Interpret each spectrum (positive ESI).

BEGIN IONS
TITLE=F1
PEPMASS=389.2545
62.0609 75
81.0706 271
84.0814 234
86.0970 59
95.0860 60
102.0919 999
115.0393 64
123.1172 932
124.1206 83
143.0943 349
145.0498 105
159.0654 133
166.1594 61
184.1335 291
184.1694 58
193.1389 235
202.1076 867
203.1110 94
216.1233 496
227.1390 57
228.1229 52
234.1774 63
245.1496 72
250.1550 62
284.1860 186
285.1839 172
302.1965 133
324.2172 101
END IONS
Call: By mass alone: 166.1594 C11H20N+, 123.1172 C9H15+, 115.0393 C5H7O3+, 102.0919 C5H12NO+, 95.0860 C7H11+, 86.0970 C5H12N+, 84.0814 C5H10N+, 81.0706 C6H9+, 62.0609 C2H8NO+. Often a marker: 84.0814 (lysine or pipecolate immonium); isomers are possible. No formula scored well. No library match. Elutes at 159 s.

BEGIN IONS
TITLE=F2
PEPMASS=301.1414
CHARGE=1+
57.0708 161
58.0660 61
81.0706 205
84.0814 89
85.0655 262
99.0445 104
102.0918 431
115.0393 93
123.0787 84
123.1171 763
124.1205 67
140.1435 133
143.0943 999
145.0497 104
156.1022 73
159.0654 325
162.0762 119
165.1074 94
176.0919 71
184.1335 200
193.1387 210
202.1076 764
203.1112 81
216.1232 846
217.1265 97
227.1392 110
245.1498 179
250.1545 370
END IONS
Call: Ion formula C16H22NaO4+; adduct and structure open. Another ion of the same compound would help confirm this. Much of the strong signal is not assigned to this ion. Elutes at 159 s.

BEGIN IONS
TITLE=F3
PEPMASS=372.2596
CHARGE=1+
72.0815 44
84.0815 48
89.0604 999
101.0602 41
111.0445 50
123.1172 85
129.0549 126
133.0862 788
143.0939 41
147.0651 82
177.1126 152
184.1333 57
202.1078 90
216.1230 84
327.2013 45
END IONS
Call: Ion C16H38NO8+, likely [M+NH4]+ of C16H34O8; structure open. Class: Organooxygen compounds. A better scan would help confirm this. Estimated probability 0.90. Elutes at 159 s.
Assigned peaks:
m/z 89.0604 C4H9O2+
m/z 101.0602 C5H9O2+
m/z 111.0445 C6H7O2+
m/z 123.1172 C9H15+
m/z 129.0549 C6H9O3+
m/z 133.0862 C6H13O3+
m/z 147.0651 C6H11O4+
m/z 177.1126 C8H17O4+
m/z 184.1333 C10H18NO2+
m/z 202.1078 C9H16NO4+
m/z 327.2013 C14H31O8+ loss of C2H7N
Candidates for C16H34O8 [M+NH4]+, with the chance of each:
CCOCCOCCOCCOCCOCCOCCOCCO, p=0.26
none of these, p=0.74

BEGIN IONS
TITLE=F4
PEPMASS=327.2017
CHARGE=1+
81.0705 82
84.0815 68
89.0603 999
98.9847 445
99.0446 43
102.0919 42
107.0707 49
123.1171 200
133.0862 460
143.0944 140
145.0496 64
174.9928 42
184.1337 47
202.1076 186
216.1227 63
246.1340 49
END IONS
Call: Likely heptaethylene glycol, OCCOCCOCCOCCOCCOCCOCCO (C14H30O8, [M+H]+). Class: Organooxygen compounds. Estimated probability 0.88. Elutes at 160 s.
Assigned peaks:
m/z 81.0705 C6H9+
m/z 89.0603 C4H9O2+
m/z 99.0446 C5H7O2+
m/z 107.0707 C4H11O3+
m/z 123.1171 C9H15+
m/z 133.0862 C6H13O3+
m/z 145.0496 C6H9O4+
Candidates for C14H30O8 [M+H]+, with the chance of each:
heptaethylene glycol, OCCOCCOCCOCCOCCOCCOCCO, p=0.88
none of these, p=0.12

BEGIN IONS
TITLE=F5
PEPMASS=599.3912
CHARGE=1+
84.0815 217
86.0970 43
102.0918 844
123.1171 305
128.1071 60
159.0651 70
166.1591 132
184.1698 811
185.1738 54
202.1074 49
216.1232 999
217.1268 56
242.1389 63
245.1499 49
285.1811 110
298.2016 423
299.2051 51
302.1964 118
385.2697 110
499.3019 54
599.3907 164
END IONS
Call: Tentative composition C31H55N2O9+. Estimated probability 0.67. Elutes at 160 s.
Assigned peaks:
m/z 84.0815 C5H10N+
m/z 86.0970 C5H12N+
m/z 102.0918 C5H12NO+
m/z 123.1171 C9H15+
m/z 128.1071 C7H14NO+
m/z 159.0651 C7H11O4+
m/z 166.1591 C11H20N+
m/z 184.1698 C11H22NO+
m/z 202.1074 C9H16NO4+
m/z 216.1232 C10H18NO4+
m/z 242.1389 C12H20NO4+
m/z 245.1499 C11H21N2O4+
m/z 285.1811 C14H25N2O4+
m/z 298.2016 C16H28NO4+
m/z 302.1964 C15H28NO5+
m/z 385.2697 C20H37N2O5+
m/z 499.3019 C25H43N2O8+
m/z 599.3907 C31H55N2O9+ (precursor)

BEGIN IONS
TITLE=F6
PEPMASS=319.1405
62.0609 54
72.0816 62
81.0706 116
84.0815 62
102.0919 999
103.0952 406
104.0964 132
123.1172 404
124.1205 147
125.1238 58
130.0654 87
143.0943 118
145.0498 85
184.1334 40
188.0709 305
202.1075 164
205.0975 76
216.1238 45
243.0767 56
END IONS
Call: [M+H]+ of C15H18N4O4; a weak lead is Asn-Trp, NC(=O)CC(N)C(=O)NC(Cc1c[nH]c2ccccc12)C(=O)O or something close to it. Class: Carboxylic acids and derivatives. A better scan would help confirm this. Estimated probability 0.67. Elutes at 162 s.
Assigned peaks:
m/z 62.0609 C2H8NO+
m/z 72.0816 C4H10N+
m/z 81.0706 C6H9+
m/z 84.0815 C5H10N+
m/z 102.0919 C5H12NO+
m/z 123.1172 C9H15+
m/z 130.0654 C9H8N+
m/z 145.0498 C6H9O4+
m/z 188.0709 C11H10NO2+
m/z 202.1075 C9H16NO4+
m/z 205.0975 C11H13N2O2+
m/z 243.0767 C13H11N2O3+ loss of C2H8N2O
Candidates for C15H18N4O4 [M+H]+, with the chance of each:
Asn-Trp, NC(=O)CC(N)C(=O)NC(Cc1c[nH]c2ccccc12)C(=O)O, p=0.67
none of these, p=0.33

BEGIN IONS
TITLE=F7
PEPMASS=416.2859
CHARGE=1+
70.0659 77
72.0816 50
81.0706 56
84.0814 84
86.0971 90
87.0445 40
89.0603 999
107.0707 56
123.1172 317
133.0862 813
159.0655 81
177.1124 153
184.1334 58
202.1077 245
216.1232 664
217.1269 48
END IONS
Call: By mass alone: 133.0862 C6H13O3+, 123.1172 C9H15+, 107.0707 C4H11O3+, 89.0603 C4H9O2+, 86.0971 C5H12N+, 84.0814 C5H10N+, 81.0706 C6H9+, 70.0659 C4H8N+. Often a marker: 133.0862 (polyethylene glycol unit), 89.0603 (polyethylene glycol unit); isomers are possible. No formula scored well. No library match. Elutes at 162 s.

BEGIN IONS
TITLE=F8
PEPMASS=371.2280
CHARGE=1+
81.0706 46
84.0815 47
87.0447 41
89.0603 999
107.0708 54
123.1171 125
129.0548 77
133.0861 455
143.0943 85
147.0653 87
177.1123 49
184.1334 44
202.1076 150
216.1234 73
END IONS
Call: Likely Octaethylene glycol, OCCOCCOCCOCCOCCOCCOCCOCCO (C16H34O9, [M+H]+). Estimated probability 0.85. Elutes at 162 s.
Assigned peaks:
m/z 81.0706 C6H9+
m/z 87.0447 C4H7O2+
m/z 89.0603 C4H9O2+
m/z 107.0708 C4H11O3+
m/z 123.1171 C9H15+
m/z 129.0548 C6H9O3+
m/z 133.0861 C6H13O3+
m/z 147.0653 C6H11O4+
m/z 177.1123 C8H17O4+
Candidates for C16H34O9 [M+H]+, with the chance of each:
Octaethylene glycol, OCCOCCOCCOCCOCCOCCOCCOCCO, p=0.85
none of these, p=0.15

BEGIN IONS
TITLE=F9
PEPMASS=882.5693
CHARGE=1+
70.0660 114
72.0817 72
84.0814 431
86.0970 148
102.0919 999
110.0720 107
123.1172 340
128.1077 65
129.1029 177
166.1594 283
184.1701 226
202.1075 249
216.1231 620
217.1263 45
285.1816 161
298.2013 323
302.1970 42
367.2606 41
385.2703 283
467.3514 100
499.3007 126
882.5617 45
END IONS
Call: By mass alone: 166.1594 C11H20N+, 129.1029 C6H13N2O+, 128.1077 C7H14NO+, 123.1172 C9H15+, 110.0720 C5H8N3+, 102.0919 C5H12NO+, 86.0970 C5H12N+, 84.0814 C5H10N+. Often a marker: 84.0814 (lysine or pipecolate immonium); isomers are possible. No formula scored well. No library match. Elutes at 163 s.

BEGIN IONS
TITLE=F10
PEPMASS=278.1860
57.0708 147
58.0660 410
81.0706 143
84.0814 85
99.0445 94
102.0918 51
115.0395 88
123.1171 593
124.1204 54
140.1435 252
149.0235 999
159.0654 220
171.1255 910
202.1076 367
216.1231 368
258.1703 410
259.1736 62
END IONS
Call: By mass alone: 140.1435 C9H18N+, 123.1171 C9H15+, 102.0918 C5H12NO+, 99.0445 C5H7O2+, 84.0814 C5H10N+, 81.0706 C6H9+. No formula scored well. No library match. Elutes at 163 s.

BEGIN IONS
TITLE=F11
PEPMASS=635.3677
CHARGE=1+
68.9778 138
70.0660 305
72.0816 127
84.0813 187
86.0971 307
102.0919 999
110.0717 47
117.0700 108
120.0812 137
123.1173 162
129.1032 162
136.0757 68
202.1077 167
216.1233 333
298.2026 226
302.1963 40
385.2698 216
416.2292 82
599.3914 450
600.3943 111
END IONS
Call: Mass differences fit HCl to 599.3914. By mass alone: 129.1032 C6H13N2O+, 123.1173 C9H15+, 120.0812 C8H10N+, 117.0700 C9H9+, 102.0919 C5H12NO+, 86.0971 C5H12N+, 84.0813 C5H10N+, 72.0816 C4H10N+, 70.0660 C4H8N+. Often a marker: 86.0971 (leucine or isoleucine immonium), 84.0813 (lysine or pipecolate immonium), 70.0660 (proline immonium); isomers are possible. No formula scored well. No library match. Elutes at 163 s.

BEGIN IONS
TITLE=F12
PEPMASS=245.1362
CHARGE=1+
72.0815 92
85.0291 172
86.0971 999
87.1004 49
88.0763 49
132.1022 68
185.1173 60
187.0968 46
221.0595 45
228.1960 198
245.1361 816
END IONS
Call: By mass alone: 86.0971 C5H12N+, 72.0815 C4H10N+. Often a marker: 86.0971 (leucine or isoleucine immonium); isomers are possible. No formula scored well. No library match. Elutes at 163 s.

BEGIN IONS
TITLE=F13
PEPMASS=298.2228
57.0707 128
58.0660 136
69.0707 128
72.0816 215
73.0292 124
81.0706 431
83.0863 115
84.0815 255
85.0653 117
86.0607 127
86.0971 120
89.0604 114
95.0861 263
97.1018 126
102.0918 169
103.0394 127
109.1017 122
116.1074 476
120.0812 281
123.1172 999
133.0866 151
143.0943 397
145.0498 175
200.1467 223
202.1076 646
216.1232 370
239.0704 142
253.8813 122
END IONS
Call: Tentative composition C13H32NO6+. This spectrum alone may not be enough to confirm it. Estimated probability 0.61. Elutes at 164 s.
Assigned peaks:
m/z 57.0707 C4H9+
m/z 69.0707 C5H9+
m/z 73.0292 C3H5O2+
m/z 81.0706 C6H9+
m/z 83.0863 C6H11+
m/z 85.0653 C5H9O+
m/z 89.0604 C4H9O2+
m/z 95.0861 C7H11+
m/z 97.1018 C7H13+
m/z 103.0394 C4H7O3+
m/z 109.1017 C8H13+
m/z 123.1172 C9H15+
m/z 133.0866 C6H13O3+
m/z 145.0498 C6H9O4+

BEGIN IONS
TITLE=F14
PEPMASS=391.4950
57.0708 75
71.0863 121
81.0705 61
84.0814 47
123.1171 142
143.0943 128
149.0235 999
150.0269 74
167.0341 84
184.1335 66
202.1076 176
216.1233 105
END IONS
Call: By mass alone: 123.1171 C9H15+, 81.0705 C6H9+, 71.0863 C5H11+. No formula scored well. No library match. Elutes at 164 s.

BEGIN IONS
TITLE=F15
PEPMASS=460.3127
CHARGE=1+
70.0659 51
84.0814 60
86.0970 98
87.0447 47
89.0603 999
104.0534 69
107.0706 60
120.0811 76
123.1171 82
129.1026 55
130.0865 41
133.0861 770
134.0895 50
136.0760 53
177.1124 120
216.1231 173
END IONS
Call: Ion C20H46NO10+, likely [M+NH4]+ of C20H42O10; structure open. Class: Organooxygen compounds. Estimated probability 0.78. Elutes at 164 s.
Assigned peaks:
m/z 87.0447 C4H7O2+
m/z 89.0603 C4H9O2+
m/z 107.0706 C4H11O3+
m/z 123.1171 C9H15+
m/z 133.0861 C6H13O3+
m/z 177.1124 C8H17O4+
m/z 216.1231 C10H18NO4+
Candidates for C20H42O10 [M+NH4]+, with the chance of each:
PEG-10EO, CCOCCOCCOCCOCCOCCOCCOCCOCCOCCO, p=0.30
OCCOCCOCCOCCOCCCCOCCOCCOCCOCCO, p=0.28
none of these, p=0.42

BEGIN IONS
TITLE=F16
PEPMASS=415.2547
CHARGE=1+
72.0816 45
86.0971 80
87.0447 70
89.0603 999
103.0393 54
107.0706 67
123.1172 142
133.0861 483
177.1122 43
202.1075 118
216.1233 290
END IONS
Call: Likely Nonaethylene glycol, OCCOCCOCCOCCOCCOCCOCCOCCOCCO (C18H38O10, [M+H]+). Class: Organooxygen compounds. Estimated probability 0.85. Elutes at 165 s.
Assigned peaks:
m/z 87.0447 C4H7O2+
m/z 89.0603 C4H9O2+
m/z 103.0393 C4H7O3+
m/z 107.0706 C4H11O3+
m/z 123.1172 C9H15+
m/z 133.0861 C6H13O3+
m/z 177.1122 C8H17O4+
Candidates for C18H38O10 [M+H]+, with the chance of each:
Nonaethylene glycol, OCCOCCOCCOCCOCCOCCOCCOCCOCCO, p=0.85
none of these, p=0.15

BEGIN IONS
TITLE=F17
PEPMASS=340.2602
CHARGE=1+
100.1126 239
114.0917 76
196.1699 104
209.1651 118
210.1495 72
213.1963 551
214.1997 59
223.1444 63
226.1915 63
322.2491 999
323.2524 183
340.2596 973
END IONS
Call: Ion C18H34N3O3+, likely [M+H]+ of C18H33N3O3; structure open. Estimated probability 0.90. Elutes at 166 s.
Assigned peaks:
m/z 100.1126 C6H14N+
m/z 114.0917 C6H12NO+
m/z 196.1699 C12H22NO+
m/z 209.1651 C12H21N2O+
m/z 210.1495 C12H20NO2+
m/z 213.1963 C12H25N2O+
m/z 223.1444 C12H19N2O2+
m/z 226.1915 C12H24N3O+
m/z 322.2491 C18H32N3O2+ loss of H2O
m/z 340.2596 C18H34N3O3+ (precursor)
Candidates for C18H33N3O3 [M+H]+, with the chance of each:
O=C1CCCCCNC(=O)CCCCC(=O)NCCCCCCN1 (in silico), p=0.17
O=C1CCCCCNC(=O)CCCCCNC(=O)CCCCCN1, p=0.12
none of these, p=0.71

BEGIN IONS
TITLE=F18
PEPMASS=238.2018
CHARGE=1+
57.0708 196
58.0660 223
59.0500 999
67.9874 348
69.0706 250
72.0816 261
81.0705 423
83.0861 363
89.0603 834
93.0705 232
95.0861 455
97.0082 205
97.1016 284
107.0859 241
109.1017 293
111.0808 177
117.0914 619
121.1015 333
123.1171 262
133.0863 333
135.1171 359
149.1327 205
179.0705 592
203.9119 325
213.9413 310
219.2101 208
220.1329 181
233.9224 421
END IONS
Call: No formula scored well. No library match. Elutes at 167 s.

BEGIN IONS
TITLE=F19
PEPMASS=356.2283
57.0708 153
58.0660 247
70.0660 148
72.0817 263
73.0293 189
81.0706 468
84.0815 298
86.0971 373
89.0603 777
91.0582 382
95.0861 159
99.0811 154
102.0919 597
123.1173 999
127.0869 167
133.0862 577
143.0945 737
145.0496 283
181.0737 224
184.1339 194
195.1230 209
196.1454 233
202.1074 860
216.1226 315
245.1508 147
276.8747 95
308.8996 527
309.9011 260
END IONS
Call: Tentative composition C15H34NO8+. This spectrum alone may not be enough to confirm it. Estimated probability 0.53. Elutes at 167 s.
Assigned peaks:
m/z 57.0708 C4H9+
m/z 73.0293 C3H5O2+
m/z 81.0706 C6H9+
m/z 89.0603 C4H9O2+
m/z 95.0861 C7H11+
m/z 99.0811 C6H11O+
m/z 123.1173 C9H15+
m/z 133.0862 C6H13O3+
m/z 145.0496 C6H9O4+
m/z 181.0737 C9H11NO3+•
m/z 184.1339 C10H18NO2+
m/z 195.1230 C8H19O5+

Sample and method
Instrument: Q Exactive Plus
Sample: run type: pooled QC
Study: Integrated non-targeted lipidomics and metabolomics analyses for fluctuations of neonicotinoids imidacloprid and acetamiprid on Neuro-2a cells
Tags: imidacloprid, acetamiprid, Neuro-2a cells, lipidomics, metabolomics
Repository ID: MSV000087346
